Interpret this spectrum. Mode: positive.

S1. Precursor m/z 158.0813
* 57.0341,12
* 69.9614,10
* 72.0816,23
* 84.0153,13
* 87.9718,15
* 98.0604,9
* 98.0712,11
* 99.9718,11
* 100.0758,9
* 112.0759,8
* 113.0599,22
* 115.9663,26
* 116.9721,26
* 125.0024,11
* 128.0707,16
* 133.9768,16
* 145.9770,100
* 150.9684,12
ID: Best ion formula, uncertain: C7H12NO3+. Observed at 0.3 min.

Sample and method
Mass spectrometer: Q Exactive HF
Run type: blank
Data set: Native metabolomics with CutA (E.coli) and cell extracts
